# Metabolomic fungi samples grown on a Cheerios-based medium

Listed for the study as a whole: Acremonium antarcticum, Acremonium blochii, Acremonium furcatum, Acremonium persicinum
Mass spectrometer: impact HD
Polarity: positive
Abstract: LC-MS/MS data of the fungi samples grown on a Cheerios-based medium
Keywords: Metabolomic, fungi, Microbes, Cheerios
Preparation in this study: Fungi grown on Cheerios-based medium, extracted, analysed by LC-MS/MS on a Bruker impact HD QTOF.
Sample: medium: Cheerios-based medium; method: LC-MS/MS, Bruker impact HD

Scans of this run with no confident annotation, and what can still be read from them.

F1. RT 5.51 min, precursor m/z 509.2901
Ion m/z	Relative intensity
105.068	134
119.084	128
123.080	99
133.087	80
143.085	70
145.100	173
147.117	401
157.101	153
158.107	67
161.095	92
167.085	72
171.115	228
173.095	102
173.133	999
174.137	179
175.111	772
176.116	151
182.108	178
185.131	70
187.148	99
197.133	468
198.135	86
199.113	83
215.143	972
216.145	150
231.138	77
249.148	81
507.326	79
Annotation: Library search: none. No formula scored well. Fragments with one fitting formula: 157.101 C12H13+, 147.117 C11H15+.

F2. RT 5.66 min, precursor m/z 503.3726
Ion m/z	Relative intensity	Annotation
83.051	57
105.071	70	C8H9+
111.082	64
121.103	68
123.077	78
123.116	54	C9H15+
137.098	85
145.103	139
147.119	66
157.100	99	C12H13+
158.109	104
171.114	155
173.132	999
174.136	167
181.083	63
183.111	60
197.130	56
199.111	173	C14H15O+
201.127	68	C14H17O+
203.106	76	C13H15O2+
227.108	76	C15H15O2+
245.119	55
255.124	72	C13H19O5+
364.092	275
365.094	67
445.326	73
501.354	177
503.369	116	C31H51O5+ precursor
Annotation: Tentative composition C31H51O5+.

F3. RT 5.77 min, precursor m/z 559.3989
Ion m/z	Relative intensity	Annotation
97.065	72	C6H9O+
99.043	83	C5H7O2+
107.082	72
109.099	85
121.101	72	C9H13+
123.041	103
123.081	164
123.116	95	C9H15+
145.100	89	C11H13+
158.108	92
159.117	68	C12H15+
161.099	107
171.116	366	C13H15+
173.132	999
174.136	207
181.082	102
183.118	235	C14H15+
193.121	104	C12H17O2+
203.107	657	C13H15O2+
204.109	121
209.076	85
227.145	79
237.108	121
255.120	75	C13H19O5+
283.120	73
289.074	79
313.162	73	C16H25O6+
559.395	107	C34H55O6+ precursor
Annotation: Tentative composition C34H55O6+.

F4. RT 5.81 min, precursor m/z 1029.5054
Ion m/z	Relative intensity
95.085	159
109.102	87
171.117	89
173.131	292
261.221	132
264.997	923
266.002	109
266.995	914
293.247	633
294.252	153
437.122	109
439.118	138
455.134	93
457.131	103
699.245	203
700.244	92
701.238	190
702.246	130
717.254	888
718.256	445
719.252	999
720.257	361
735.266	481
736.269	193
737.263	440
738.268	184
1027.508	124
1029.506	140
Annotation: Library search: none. No formula scored well. Fragments with one fitting formula: 171.117 C13H15+, 109.102 C8H13+.

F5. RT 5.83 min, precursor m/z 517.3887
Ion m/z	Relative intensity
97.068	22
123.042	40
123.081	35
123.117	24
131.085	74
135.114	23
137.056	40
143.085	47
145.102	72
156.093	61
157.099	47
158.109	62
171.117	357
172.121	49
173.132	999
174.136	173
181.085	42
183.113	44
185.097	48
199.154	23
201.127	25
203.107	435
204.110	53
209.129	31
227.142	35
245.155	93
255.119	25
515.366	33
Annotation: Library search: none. No formula scored well. Fragments with one fitting formula: 171.117 C13H15+, 145.102 C11H13+, 131.085 C10H11+.

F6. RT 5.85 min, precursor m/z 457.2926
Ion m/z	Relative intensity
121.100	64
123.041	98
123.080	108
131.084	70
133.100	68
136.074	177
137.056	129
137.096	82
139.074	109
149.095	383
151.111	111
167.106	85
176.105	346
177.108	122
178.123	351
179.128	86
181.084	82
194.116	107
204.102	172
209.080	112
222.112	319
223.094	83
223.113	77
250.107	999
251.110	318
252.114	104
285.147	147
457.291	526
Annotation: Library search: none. No formula scored well.

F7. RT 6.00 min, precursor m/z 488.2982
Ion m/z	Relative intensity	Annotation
95.084	76
97.065	55	C6H9O+
119.085	67	C9H11+
123.042	101
123.080	177
137.059	68	C8H9O2+
137.095	62
138.063	61
139.073	74	C6H12NaO2+
147.115	147
151.074	63	C9H11O2+
158.108	80
163.111	59	C11H15O+
164.077	61
165.053	57	C7H10NaO3+
173.131	999
174.134	111
175.111	232	C12H15O+
181.087	86	C10H13O3+
197.076	115
209.078	145	C9H14NaO4+
237.106	61
264.125	57
277.176	107	C15H26NaO3+
329.154	56
432.232	60	C22H35NNaO6+ (C4H8 lost)
486.405	94
488.296	383	C26H43NNaO6+ precursor
Annotation: Tentative composition C26H43NNaO6+. A better scan would help confirm this.

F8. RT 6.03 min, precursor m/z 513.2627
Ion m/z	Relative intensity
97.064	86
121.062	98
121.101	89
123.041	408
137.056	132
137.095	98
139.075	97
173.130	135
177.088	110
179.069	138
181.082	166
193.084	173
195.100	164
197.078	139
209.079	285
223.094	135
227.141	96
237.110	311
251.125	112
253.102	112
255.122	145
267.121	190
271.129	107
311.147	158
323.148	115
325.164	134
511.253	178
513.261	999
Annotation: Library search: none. Formula candidates: C24H42NaO10+ (100% of fragment height). Fragments with one fitting formula: 121.101 C9H13+.

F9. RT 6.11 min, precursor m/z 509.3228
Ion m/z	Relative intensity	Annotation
109.101	6
123.041	5
123.080	7
161.096	9
171.116	6
173.132	23
181.084	5
189.125	9
203.106	5
247.167	6
255.135	25	C15H20NaO2+
267.134	13
285.146	400
286.150	71
287.151	7
479.313	26	C29H44NaO4+ (CH2O lost)
480.318	10
509.324	999	C30H46NaO5+ precursor
Annotation: Tentative composition C30H46NaO5+. Another ion of the same compound would help confirm this.

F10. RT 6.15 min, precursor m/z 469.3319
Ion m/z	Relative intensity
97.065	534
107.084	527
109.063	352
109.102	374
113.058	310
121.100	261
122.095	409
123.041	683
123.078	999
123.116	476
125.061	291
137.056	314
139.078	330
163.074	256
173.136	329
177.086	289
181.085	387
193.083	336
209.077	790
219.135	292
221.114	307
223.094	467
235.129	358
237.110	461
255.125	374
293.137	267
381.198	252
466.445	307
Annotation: Tentative composition C30H45O4+. Another ion of the same compound would help confirm this. Much of the strong signal is not assigned to this ion.

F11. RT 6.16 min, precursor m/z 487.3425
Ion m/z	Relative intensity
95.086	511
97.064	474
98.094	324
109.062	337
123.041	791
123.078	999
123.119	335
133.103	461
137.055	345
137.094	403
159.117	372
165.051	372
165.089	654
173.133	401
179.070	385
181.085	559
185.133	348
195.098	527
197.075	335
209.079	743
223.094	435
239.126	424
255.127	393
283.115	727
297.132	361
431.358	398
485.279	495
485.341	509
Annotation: The ion is C30H47O5+.

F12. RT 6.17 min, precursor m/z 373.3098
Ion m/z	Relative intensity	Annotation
83.084	372
93.071	158	C7H9+
95.085	161	C7H11+
101.059	145	C5H9O2+
107.084	436	C8H11+
109.099	217
119.085	287	C9H11+
121.101	343	C9H13+
123.081	319
123.117	185	C9H15+
125.096	131	C8H13O+
133.100	330	C10H13+
135.079	145
135.113	145
137.095	193	C9H13O+
139.074	136	C8H11O2+
145.101	226	C11H13+
147.117	239	C11H15+
149.131	221
157.100	149	C12H13+
159.117	252	C12H15+
161.132	246	C12H17+
169.086	171
187.148	229	C14H19+ (C11H22O2 lost)
189.162	175	C14H21+ (C11H20O2 lost)
227.174	122
355.304	241
373.310	999	C25H41O2+ precursor
Annotation: Tentative composition C25H41O2+.

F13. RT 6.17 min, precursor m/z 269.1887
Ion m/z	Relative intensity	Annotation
95.087	224	C7H11+ (C12H14O lost)
105.072	141
107.085	224	C8H11+ (C11H14O lost)
109.101	228	C8H13+ (C11H12O lost)
119.084	104	C9H11+ (C10H14O lost)
121.100	118	C9H13+ (C10H12O lost)
123.081	369
129.070	129	C10H9+ (C9H16O lost)
131.085	157	C10H11+ (C9H14O lost)
133.098	105
135.082	97
135.118	133
145.100	442	C11H13+ (C8H12O lost)
146.105	120
147.116	301	C11H15+ (C8H10O lost)
149.095	103	C10H13O+ (C9H12 lost)
153.091	101
157.100	191	C12H13+ (C7H12O lost)
159.118	145	C12H15+ (C7H10O lost)
165.090	154
172.122	115
173.091	112
173.131	196
177.126	122	C12H17O+ (C7H8 lost)
183.117	106	C14H15+ (C5H10O lost)
211.146	179	C16H19+ (C3H6O lost)
251.184	100
269.189	999	C19H25O+ precursor
Annotation: Tentative composition C19H25O+. May be an in-source fragment.

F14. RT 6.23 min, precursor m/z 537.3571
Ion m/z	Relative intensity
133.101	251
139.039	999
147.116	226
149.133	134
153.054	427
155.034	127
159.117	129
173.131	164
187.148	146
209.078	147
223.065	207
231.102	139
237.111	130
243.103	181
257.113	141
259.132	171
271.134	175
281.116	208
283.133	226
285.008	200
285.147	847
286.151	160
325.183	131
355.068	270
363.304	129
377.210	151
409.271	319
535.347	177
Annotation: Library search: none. No formula scored well. Fragments with one fitting formula: 159.117 C12H15+, 149.133 C11H17+, 147.116 C11H15+, 133.101 C10H13+.

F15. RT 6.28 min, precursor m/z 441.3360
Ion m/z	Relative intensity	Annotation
107.085	175	C8H11+
109.064	138	C7H9O+
109.101	160	C8H13+
119.084	176
121.102	259	C9H13+
123.040	343
123.080	290
133.101	286	C10H13+
135.115	217
137.057	127
145.099	504
147.116	144	C11H15+
149.131	331	C11H17+
159.116	140	C12H15+
163.111	141	C11H15O+
181.085	127	C10H13O3+
191.106	160	C12H15O2+
205.124	122
237.110	143
237.163	176	C18H21+
239.179	513	C18H23+
255.120	137
257.189	517	C18H25O+ (C11H20O2 lost)
299.203	121
315.233	218	C21H31O2+ (C8H14O lost)
381.315	999	C27H41O+ (C2H4O2 lost)
382.321	338
439.298	153
Annotation: Tentative composition C29H45O3+.

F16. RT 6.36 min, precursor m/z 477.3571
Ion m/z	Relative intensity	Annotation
107.086	154	C8H11+
123.041	148
123.079	160
133.100	134	C10H13+
145.101	145	C11H13+
159.117	130	C12H15+
161.133	130	C12H17+
173.135	135
175.150	150
181.100	350	C14H13+
183.117	141	C14H15+
199.112	305	C14H15O+
211.075	927	C14H11O2+
212.078	168
227.105	336	C15H15O2+
243.175	166	C17H23O+
245.118	153	C15H17O3+
255.102	999
256.106	177
257.189	181	C18H25O+
261.185	222	C17H25O2+
267.175	133
275.200	139	C18H27O2+
285.185	600
303.196	614	C19H27O3+ (C10H22O2 lost)
307.109	154
427.319	212	C28H43O3+ (CH6O2 lost)
475.374	175
Annotation: Tentative composition C29H49O5+.

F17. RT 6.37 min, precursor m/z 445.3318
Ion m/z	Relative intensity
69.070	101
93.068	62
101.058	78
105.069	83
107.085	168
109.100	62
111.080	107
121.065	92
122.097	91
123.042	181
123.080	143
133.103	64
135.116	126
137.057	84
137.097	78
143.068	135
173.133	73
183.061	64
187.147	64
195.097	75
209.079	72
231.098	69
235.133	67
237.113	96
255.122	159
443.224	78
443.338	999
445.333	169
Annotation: Tentative composition C28H45O4+. Much of the strong signal is not assigned to this ion.

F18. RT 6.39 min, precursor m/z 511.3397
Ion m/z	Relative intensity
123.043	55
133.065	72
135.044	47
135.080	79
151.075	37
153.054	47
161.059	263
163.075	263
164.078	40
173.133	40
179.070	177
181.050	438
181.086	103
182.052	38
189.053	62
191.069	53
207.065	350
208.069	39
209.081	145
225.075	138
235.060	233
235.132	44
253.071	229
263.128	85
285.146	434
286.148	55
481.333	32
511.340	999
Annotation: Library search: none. Formula candidates: C25H52O8P+ (97% of fragment height); C32H47O5+ (91% of fragment height).

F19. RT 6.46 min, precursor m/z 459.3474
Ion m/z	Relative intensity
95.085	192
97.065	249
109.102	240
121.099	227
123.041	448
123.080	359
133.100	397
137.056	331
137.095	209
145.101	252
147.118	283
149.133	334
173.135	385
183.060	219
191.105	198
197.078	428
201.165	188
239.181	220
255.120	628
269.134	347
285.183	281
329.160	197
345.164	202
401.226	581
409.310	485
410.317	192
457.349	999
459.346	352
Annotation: Tentative composition C29H47O4+.
